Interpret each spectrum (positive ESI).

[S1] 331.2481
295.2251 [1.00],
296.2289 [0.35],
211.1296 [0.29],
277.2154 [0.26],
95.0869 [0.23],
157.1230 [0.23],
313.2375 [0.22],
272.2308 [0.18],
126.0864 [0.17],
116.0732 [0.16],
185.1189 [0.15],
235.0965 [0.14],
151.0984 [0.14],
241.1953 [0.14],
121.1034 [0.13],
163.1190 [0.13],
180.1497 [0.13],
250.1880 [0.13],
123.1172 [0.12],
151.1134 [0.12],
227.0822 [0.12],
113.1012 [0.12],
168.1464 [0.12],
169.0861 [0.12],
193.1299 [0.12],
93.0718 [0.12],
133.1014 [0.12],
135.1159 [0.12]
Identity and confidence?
Likely formula C18H34O5 ([M+H]+, ion C18H35O5+). Much of the strong signal is not assigned to this ion. Elutes at 5.0 min.

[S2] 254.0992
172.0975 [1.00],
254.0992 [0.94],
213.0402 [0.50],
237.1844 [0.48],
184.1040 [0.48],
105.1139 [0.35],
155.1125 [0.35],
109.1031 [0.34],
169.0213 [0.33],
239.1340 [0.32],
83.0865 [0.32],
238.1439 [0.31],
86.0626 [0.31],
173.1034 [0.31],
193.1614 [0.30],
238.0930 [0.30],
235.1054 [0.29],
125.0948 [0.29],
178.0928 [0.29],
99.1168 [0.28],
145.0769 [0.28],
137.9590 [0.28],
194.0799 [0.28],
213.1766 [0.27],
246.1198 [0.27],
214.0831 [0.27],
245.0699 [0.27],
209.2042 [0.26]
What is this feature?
By mass alone: 172.0975 C8H14NO3+, 99.1168 C7H15+, 83.0865 C6H11+. Elutes at 4.9 min.

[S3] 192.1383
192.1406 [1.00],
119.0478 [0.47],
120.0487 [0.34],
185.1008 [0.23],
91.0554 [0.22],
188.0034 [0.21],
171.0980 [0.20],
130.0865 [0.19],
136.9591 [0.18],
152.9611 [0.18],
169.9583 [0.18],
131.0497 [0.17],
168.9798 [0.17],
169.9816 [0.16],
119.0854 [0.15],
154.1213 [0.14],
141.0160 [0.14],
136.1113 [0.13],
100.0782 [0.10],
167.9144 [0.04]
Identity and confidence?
By mass alone: 119.0854 C9H11+. Elutes at 4.8 min.

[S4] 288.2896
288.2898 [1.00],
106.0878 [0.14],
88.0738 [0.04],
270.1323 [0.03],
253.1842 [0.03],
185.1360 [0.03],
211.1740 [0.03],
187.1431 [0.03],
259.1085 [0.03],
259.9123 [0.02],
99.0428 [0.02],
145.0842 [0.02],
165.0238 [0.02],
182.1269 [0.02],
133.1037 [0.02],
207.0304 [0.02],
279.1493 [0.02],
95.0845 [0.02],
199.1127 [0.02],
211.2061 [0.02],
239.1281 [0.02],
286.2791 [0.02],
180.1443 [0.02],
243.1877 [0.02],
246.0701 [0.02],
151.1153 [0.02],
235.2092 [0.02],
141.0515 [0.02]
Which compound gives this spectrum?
Ion formula probably C17H38NO2+. Elutes at 5.0 min.

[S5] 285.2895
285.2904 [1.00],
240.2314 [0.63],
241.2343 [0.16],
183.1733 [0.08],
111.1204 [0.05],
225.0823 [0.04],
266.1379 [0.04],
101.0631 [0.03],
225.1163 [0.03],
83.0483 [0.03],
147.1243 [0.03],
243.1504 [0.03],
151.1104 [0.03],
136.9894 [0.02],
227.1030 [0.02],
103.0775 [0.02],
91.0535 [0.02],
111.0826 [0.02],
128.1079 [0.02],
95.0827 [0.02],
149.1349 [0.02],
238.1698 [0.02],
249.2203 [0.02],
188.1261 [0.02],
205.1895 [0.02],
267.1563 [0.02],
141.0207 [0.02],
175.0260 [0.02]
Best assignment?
Likely formula C17H36N2O ([M+H]+, ion C17H37N2O+). Elutes at 4.9 min.
Fragment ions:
  83.0483 C5H7O+
  183.1733 C12H23O+
  240.2314 C15H30NO+
  285.2904 C17H37N2O+ precursor
Ranked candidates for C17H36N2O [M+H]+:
  N-[2-(dimethylamino)ethyl]tridecanamide, CCCCCCCCCCCCC(=O)NCCN(C)C: 0.15
  N-[3-(Dimethylamino)propyl]dodecanamide, CCCCCCCCCCCC(=O)NCCCN(C)C: 0.10
  N-[3-(ethylamino)propyl]dodecanamide, CCCCCCCCCCCC(=O)NCCCNCC: 0.05
  something else: 0.70

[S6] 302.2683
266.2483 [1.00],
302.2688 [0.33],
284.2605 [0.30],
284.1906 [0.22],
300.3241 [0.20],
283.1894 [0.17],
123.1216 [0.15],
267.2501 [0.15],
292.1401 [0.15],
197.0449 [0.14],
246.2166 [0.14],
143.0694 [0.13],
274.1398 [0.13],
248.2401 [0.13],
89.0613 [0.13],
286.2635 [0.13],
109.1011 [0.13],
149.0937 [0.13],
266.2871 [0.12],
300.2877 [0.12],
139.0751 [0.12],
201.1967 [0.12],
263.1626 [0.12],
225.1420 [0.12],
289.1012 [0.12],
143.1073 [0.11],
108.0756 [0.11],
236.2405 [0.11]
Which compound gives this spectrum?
Ion formula probably C17H36NO3+. Much of the strong signal is not assigned to this ion. Elutes at 4.7 min.

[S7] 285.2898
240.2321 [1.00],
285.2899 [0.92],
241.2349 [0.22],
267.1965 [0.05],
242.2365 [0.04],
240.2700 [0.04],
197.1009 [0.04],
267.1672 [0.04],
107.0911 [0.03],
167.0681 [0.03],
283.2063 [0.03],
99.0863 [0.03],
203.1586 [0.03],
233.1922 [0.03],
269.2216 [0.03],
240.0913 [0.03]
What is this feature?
Ion formula probably C17H37N2O+. Elutes at 4.8 min.
Fragment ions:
  240.2321 C15H30NO+
  240.2700 C16H34N+
  285.2899 C17H37N2O+ precursor
Ranked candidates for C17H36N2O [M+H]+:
  N-[3-(Dimethylamino)propyl]dodecanamide, CCCCCCCCCCCC(=O)NCCCN(C)C: 0.12
  N-[2-(dimethylamino)ethyl]tridecanamide, CCCCCCCCCCCCC(=O)NCCN(C)C: 0.11
  N-[3-(ethylamino)propyl]dodecanamide, CCCCCCCCCCCC(=O)NCCCNCC: 0.04
  something else: 0.73

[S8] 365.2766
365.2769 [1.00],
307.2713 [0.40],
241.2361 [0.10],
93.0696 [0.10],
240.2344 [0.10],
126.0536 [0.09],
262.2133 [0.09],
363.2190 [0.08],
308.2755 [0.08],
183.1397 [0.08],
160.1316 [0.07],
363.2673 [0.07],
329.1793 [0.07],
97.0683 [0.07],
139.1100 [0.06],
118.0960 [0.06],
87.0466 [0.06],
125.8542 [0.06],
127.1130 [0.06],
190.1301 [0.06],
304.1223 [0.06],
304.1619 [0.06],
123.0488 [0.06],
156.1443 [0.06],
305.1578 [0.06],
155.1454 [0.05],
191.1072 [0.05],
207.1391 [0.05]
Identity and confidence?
Ion formula probably C19H38N2NaO3+. A better scan would help confirm this. Elutes at 4.8 min.

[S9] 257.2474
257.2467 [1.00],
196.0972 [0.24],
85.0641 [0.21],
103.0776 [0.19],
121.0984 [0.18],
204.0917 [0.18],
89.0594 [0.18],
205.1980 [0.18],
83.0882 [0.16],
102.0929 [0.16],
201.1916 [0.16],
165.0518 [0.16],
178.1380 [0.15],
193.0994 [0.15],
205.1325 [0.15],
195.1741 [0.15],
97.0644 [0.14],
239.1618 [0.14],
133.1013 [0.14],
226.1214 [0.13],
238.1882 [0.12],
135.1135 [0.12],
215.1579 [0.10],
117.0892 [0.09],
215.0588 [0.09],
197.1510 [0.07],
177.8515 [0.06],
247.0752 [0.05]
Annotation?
Ion formula probably C16H33O2+. Elutes at 4.7 min.

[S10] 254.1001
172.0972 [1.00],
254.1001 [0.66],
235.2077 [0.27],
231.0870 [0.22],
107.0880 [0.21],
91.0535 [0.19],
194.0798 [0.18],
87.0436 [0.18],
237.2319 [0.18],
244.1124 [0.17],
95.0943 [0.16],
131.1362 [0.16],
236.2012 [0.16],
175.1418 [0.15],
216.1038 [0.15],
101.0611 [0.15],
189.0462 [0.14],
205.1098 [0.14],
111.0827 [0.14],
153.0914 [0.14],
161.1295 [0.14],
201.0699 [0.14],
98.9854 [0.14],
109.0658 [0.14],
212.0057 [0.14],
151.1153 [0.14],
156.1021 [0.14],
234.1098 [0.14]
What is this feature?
Neutral losses: C2H4O2 to 194.0798. By mass alone: 109.0658 C7H9O+, 91.0535 C7H7+, 87.0436 C4H7O2+. Elutes at 5.0 min.

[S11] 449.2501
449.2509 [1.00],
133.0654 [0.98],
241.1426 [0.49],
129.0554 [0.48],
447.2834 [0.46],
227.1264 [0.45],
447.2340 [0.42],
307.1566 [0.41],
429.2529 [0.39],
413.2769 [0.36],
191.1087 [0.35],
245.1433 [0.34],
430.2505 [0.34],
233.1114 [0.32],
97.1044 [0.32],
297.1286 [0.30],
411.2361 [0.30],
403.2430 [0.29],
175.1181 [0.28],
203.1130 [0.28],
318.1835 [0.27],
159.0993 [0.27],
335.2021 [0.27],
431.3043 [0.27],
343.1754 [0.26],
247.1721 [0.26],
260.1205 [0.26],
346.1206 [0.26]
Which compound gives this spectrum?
Neutral losses: CH2O2 to 403.2430. By mass alone: 129.0554 C6H9O3+. Elutes at 4.8 min.

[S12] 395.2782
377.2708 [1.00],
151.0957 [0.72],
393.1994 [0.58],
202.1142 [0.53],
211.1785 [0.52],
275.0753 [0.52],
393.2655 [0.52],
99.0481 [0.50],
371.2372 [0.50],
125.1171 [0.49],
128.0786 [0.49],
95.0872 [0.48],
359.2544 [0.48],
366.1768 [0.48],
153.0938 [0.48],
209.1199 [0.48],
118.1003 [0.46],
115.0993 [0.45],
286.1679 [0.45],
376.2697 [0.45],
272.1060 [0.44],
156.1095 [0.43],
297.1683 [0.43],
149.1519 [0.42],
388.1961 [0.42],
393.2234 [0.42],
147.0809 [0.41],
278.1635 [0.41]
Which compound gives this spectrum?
Ion formula probably C23H39O5+. A better scan would help confirm this. Much of the strong signal is not assigned to this ion. Elutes at 4.9 min.

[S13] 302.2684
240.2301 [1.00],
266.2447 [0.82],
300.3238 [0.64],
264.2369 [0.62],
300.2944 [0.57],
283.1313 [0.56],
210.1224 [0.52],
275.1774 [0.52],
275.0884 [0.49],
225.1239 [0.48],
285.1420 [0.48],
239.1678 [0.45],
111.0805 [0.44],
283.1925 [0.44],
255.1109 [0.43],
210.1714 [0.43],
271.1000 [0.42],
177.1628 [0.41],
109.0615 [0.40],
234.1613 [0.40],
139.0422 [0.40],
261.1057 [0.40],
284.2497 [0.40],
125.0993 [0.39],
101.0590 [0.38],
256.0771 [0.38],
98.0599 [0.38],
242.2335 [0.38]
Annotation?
Ion formula probably C17H36NO3+. A better scan would help confirm this. Much of the strong signal is not assigned to this ion. Elutes at 4.8 min.

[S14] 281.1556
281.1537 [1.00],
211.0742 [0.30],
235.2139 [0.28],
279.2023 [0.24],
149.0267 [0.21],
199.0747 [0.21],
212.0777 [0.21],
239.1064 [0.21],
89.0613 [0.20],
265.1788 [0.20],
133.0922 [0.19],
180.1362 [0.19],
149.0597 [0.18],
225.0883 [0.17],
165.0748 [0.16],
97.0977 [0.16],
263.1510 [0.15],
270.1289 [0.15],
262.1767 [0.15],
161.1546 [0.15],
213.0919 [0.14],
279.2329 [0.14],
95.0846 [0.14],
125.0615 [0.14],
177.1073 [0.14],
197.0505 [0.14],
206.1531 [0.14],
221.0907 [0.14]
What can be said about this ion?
Ion formula probably C19H21O2+. A better scan would help confirm this. Much of the strong signal is not assigned to this ion. Elutes at 4.8 min.

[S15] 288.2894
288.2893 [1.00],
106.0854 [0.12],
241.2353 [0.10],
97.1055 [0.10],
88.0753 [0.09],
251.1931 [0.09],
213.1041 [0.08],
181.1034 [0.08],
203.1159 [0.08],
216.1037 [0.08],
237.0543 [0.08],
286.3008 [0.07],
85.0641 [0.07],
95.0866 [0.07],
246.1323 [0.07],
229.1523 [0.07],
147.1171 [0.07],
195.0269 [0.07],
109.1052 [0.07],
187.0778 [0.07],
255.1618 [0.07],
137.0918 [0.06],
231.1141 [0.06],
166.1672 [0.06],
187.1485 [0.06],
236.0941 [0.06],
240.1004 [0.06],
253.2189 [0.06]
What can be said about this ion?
Ion formula probably C17H38NO2+. Elutes at 4.9 min.

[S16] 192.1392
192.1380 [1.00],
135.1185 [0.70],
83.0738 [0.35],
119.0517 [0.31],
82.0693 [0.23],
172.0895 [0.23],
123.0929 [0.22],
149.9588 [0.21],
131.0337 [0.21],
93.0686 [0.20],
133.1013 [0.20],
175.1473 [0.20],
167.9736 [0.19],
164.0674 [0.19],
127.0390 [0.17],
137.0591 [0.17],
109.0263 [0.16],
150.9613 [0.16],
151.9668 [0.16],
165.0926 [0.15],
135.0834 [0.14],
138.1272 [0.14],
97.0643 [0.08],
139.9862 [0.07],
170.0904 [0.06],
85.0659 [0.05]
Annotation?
Likely formula C12H17NO ([M+H]+, ion C12H18NO+). Much of the strong signal is not assigned to this ion. Elutes at 4.9 min.

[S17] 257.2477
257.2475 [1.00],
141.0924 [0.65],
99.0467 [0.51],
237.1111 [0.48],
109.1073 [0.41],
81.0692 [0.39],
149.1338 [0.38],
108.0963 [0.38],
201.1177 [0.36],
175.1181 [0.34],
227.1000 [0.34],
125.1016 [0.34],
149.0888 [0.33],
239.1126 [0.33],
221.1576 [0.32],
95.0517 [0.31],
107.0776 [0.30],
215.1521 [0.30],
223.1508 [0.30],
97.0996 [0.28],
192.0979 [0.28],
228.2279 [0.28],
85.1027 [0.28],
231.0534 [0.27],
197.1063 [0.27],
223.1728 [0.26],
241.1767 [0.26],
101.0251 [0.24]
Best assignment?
Ion formula probably C16H33O2+. Much of the strong signal is not assigned to this ion. Elutes at 4.9 min.

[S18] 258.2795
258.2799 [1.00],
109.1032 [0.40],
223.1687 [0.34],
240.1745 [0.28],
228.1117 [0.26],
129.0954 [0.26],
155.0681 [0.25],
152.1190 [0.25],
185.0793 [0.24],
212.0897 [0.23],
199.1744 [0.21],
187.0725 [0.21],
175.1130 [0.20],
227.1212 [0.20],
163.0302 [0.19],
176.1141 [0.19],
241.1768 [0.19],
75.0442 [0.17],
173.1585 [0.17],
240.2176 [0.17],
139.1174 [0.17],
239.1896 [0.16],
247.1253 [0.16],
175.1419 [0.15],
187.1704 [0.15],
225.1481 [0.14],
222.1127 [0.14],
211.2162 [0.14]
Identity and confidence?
Ion formula probably C16H36NO+. Much of the strong signal is not assigned to this ion. Elutes at 5.1 min.

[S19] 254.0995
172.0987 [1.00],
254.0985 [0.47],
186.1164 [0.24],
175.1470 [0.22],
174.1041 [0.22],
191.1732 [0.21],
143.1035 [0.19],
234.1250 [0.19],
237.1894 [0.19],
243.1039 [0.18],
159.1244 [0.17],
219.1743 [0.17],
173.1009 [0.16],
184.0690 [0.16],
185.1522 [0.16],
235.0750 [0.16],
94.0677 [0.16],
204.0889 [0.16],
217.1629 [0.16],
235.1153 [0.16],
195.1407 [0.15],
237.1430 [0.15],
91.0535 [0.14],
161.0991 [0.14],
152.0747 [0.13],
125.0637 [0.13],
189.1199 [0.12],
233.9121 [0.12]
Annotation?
By mass alone: 91.0535 C7H7+. Elutes at 4.8 min.

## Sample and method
Organism: Homo sapiens
Mass spectrometer: maXis
Preparation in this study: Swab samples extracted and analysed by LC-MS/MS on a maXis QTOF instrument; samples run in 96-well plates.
Material: skin of right hand
Project: Amazon skin and environmental samples
Tags: Amazon, skin, environment
